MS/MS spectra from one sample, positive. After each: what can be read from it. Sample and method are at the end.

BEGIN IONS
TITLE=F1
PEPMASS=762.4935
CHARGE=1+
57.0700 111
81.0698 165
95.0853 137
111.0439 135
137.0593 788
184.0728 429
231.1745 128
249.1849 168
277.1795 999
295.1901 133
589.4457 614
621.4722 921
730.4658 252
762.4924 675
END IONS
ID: Mass differences fit CH4O to 730.4658, C2H8NO4P to 621.4722. Low-mass fragments fit 95.0853 C7H11+, 81.0698 C6H9+, 57.0700 C4H9+. tR 410 s. Collision energy 32.

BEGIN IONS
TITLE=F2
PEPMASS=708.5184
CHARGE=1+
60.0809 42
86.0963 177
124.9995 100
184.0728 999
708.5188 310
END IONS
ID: Tentative composition C37H75NO9P+. Class: Glycerophospholipids. Confidence 0.77. tR 412 s. Collision energy 32.
Peaks: 60.0809: C3H10N+ | 86.0963: C5H12N+ | 124.9995: C2H6O4P+ | 184.0728: C5H15NO4P+ | 708.5188: C37H75NO9P+ (precursor)
Chance of each structure for C37H75NO9P [M]+: 0.09 CCCCCCCCCCCCCCCC(=O)OCC(COP(=O)(O)OCC[N+](C)(C)C)OC(=O)CCCCCCCCCCCOC | 0.91 not listed

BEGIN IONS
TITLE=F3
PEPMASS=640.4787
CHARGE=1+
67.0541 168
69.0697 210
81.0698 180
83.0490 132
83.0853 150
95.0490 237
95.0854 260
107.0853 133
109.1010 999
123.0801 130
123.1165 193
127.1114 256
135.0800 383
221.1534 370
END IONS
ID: Ranked ion formulas (unconfirmed): C36H66NO8+ 0.63. If C36H66NO8+: assigned ions: 221.1534 C14H21O2+, 135.0800 C9H11O+, 127.1114 C8H15O+, 109.1010 C8H13+, 107.0853 C8H11+, 95.0854 C7H11+, 95.0490 C6H7O+, 83.0853 C6H11+, 83.0490 C5H7O+, 81.0698 C6H9+, 69.0697 C5H9+, 67.0541 C5H7+. tR 412 s. Collision energy 32.

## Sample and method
Species: Mus musculus
MS platform: Thermo Q Exactive HF hybrid Orbitrap
Material: liver
Medium: standard chow diet
Project: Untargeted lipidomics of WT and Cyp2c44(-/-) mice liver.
